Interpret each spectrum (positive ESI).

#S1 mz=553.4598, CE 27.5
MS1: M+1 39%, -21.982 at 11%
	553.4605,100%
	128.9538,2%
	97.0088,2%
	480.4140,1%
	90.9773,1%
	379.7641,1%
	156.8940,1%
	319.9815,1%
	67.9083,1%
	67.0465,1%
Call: Composition C35H62NaO3+; not identified further. Another ion of the same compound would help confirm this. Retention 13.2 min.

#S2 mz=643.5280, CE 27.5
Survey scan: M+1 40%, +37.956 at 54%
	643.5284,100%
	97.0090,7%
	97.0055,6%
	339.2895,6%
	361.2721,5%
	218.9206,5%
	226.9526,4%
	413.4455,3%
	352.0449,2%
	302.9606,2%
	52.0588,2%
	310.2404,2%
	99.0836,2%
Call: Composition C39H72NaO5+; not identified further. Another ion of the same compound would help confirm this. Retention 13.2 min.

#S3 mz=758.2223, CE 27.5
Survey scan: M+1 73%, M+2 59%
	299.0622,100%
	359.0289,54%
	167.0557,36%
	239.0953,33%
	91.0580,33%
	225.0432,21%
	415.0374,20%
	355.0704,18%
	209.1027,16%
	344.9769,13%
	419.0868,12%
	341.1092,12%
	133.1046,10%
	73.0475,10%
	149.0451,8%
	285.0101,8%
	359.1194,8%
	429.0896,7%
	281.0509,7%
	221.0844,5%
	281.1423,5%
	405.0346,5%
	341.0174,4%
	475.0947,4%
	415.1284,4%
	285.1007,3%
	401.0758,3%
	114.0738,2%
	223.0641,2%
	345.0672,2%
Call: Likely siloxane background ion. (p = 0.95). Retention 13.1 min.

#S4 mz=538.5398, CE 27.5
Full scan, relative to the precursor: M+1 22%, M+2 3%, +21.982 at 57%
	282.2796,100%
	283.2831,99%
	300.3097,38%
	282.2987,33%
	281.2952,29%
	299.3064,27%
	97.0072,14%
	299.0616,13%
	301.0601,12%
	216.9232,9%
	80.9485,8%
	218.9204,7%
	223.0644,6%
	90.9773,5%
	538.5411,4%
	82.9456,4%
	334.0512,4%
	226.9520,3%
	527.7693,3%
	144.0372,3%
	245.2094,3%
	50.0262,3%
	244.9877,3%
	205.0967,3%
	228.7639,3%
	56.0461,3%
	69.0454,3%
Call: Composition C34H69N2O2+; not identified further. The selected precursor is its M+1 isotope peak. Retention 13.3 min.

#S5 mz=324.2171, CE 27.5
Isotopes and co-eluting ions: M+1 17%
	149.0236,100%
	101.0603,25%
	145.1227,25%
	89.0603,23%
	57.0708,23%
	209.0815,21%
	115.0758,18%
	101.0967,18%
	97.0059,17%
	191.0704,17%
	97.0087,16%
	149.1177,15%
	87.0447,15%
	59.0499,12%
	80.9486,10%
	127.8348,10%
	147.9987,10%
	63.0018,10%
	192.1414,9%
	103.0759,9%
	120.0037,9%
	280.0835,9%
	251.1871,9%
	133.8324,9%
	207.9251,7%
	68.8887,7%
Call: [M+NH4]+ of C18H26O4; a weak lead is Dipentyl phthalate, CCCCCOC(=O)c1ccccc1C(=O)OCCCCC or something close to it. (p = 0.56). Retention 13.3 min.
Peak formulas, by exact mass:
  57.0708 = C4H9+
  59.0499 = C3H7O+
  87.0447 = C4H7O2+
  101.0603 = C5H9O2+
  101.0967 = C6H13O+
  103.0759 = C5H11O2+
  115.0758 = C6H11O2+
  145.1227 = C8H17O2+
  149.0236 = C8H5O3+
  149.1177 = C7H17O3+
  209.0815 = C11H13O4+

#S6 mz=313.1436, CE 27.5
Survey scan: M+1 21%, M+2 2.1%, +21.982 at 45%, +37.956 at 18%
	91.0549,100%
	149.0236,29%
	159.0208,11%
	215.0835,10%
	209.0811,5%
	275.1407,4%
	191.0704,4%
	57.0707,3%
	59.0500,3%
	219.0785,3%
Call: Likely Benzyl butyl phthalate, CCCCOC(=O)c1ccccc1C(=O)OCc1ccccc1 or a close isomer (C19H20O4, [M+H]+). Class: Benzene and substituted derivatives. (p = 0.83). Retention 13.1 min.
Peak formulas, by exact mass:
  91.0549 = C7H7+
  149.0236 = C8H5O3+
  209.0811 = C11H13O4+
Structure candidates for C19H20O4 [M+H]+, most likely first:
  Benzyl butyl phthalate, CCCCOC(=O)c1ccccc1C(=O)OCc1ccccc1 0.83
  something else 0.17

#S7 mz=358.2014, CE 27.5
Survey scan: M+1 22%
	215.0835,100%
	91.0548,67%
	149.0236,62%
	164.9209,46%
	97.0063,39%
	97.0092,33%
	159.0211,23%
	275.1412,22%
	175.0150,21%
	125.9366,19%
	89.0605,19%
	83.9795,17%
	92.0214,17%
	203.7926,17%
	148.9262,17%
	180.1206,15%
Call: Tentative composition C21H28NO4+. The call may need more than this one scan. Some main peaks are unassigned, so the spectrum may be mixed. Retention 13.3 min.

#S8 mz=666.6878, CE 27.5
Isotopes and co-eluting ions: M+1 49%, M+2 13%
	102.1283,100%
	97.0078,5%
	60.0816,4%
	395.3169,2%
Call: By mass alone: 102.1283 C6H16N+. Formula candidates: C42H88N3O2+ (score 0.25, explains 63%). Retention 13.3 min.

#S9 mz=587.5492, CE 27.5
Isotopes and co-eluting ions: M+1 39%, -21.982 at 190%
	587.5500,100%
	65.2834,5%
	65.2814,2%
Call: Composition C36H72N2NaO2+; not identified further. Another ion of the same compound would help confirm this. Retention 13.3 min.

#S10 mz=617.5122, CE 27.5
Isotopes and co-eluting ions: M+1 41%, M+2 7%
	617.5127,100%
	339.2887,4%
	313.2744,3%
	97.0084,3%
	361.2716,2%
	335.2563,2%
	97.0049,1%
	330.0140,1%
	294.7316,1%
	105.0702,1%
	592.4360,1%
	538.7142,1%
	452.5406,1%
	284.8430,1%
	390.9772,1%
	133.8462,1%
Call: Tentative composition C37H70NaO5+. Retention 13.3 min.
Peak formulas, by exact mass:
  105.0702 = C8H9+
  313.2744 = C19H37O3+
  335.2563 = C19H36NaO3+
  339.2887 = C19H40NaO3+
  361.2716 = C21H38NaO3+
  617.5127 = C37H70NaO5+ precursor

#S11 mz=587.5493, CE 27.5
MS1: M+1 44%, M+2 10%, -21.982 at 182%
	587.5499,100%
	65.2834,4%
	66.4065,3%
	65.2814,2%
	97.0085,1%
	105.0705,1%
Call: Composition C36H72N2NaO2+; not identified further. Another ion of the same compound would help confirm this. Retention 13.2 min.

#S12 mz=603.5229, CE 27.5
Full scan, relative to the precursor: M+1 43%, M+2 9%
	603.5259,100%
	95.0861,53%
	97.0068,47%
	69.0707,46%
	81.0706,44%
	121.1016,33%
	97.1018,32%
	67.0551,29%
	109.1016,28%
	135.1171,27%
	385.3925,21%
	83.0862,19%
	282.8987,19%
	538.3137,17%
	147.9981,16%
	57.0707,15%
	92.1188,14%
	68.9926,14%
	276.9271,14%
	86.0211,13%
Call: [M+K]+ of C36H72N2O2; a weak lead is N-[2-(hexadecanoylamino)ethyl]octadecanamide, CCCCCCCCCCCCCCCCCC(=O)NCCNC(=O)CCCCCCCCCCCCCCC or something close to it. Another ion of the same compound would help confirm this. (p = 0.55). Retention 13.3 min.
Peak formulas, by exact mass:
  57.0707 = C4H9+
  67.0551 = C5H7+
  69.0707 = C5H9+
  81.0706 = C6H9+
  83.0862 = C6H11+
  95.0861 = C7H11+
  97.1018 = C7H13+
  109.1016 = C8H13+
  121.1016 = C9H13+
  135.1171 = C10H15+
  603.5259 = C36H72KN2O2+ precursor

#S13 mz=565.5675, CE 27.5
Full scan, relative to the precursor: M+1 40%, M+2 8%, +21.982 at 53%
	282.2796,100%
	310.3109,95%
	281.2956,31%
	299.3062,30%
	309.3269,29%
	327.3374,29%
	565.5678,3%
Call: Likely N-[2-(hexadecanoylamino)ethyl]octadecanamide, CCCCCCCCCCCCCCCCCC(=O)NCCNC(=O)CCCCCCCCCCCCCCC or a close isomer (C36H72N2O2, [M+H]+). Class: Fatty Acyls. (p = 0.73). Retention 13.3 min.
Peak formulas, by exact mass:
  281.2956 = C18H37N2+
  282.2796 = C18H36NO+
  299.3062 = C18H39N2O+
  309.3269 = C20H41N2+
  310.3109 = C20H40NO+
  327.3374 = C20H43N2O+
  565.5678 = C36H73N2O2+ precursor
Structure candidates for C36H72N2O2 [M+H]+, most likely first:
  N-[2-(hexadecanoylamino)ethyl]octadecanamide, CCCCCCCCCCCCCCCCCC(=O)NCCNC(=O)CCCCCCCCCCCCCCC 0.73
  something else 0.27

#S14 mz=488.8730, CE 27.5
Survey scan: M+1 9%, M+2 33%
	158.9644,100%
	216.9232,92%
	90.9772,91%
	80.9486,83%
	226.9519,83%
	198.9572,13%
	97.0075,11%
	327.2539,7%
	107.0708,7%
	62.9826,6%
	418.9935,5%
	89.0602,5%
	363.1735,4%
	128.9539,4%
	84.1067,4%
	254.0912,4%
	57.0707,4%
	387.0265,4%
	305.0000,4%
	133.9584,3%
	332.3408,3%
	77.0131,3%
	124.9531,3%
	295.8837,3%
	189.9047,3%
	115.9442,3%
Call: Likely inorganic or metal-containing ion. (p = 0.80). Retention 13.4 min.

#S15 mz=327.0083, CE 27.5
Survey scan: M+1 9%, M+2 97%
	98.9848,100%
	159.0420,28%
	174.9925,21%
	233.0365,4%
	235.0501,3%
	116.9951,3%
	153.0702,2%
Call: Tentative composition C9H19Cl3O4P+. Retention 13.1 min.

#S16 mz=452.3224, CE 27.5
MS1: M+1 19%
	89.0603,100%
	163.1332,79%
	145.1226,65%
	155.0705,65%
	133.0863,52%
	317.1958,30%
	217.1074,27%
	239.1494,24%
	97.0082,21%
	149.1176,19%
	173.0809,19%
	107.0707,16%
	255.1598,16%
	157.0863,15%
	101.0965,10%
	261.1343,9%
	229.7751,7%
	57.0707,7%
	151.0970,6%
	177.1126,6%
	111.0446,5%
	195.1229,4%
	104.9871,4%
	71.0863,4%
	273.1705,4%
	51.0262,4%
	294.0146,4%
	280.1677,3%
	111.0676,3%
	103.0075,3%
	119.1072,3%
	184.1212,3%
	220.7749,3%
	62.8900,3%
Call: Likely Bis[2-(2-butoxyethoxy)ethyl] hexandioate, CCCCOCCOCCOC(=O)CCCCC(=O)OCCOCCOCCCC (C22H42O8, [M+NH4]+). (p = 0.72). Retention 13.2 min.
Peak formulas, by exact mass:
  57.0707 = C4H9+ (piece *CCCC)
  89.0603 = C4H9O2+
  101.0965 = C6H13O+ (piece *CCOCCCC)
  107.0707 = C4H11O3+
  111.0446 = C6H7O2+
  133.0863 = C6H13O3+
  145.1226 = C8H17O2+ (piece *CCOCCOCCCC)
  149.1176 = C7H17O3+
  151.0970 = C6H15O4+
  155.0705 = C8H11O3+
  157.0863 = C8H13O3+
  163.1332 = C8H19O3+ (piece *OCCOCCOCCCC)
  173.0809 = C8H13O4+
  177.1126 = C8H17O4+
  195.1229 = C8H19O5+
  217.1074 = C10H17O5+
  239.1494 = C10H23O6+
Structure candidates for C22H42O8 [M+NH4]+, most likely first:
  Bis[2-(2-butoxyethoxy)ethyl] hexandioate, CCCCOCCOCCOC(=O)CCCCC(=O)OCCOCCOCCCC 0.72
  something else 0.28

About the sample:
Source: Homo sapiens
Instrument: Thermo Q Exactive Orbitrap
Run details: method: hexane phase; reversed phase C18; positive mode; time: day 19; extract: hexane phase; treatment: adipogenic differentiation cocktail; strain: TERT-hWA; material: Adipocyte spheroids
Project: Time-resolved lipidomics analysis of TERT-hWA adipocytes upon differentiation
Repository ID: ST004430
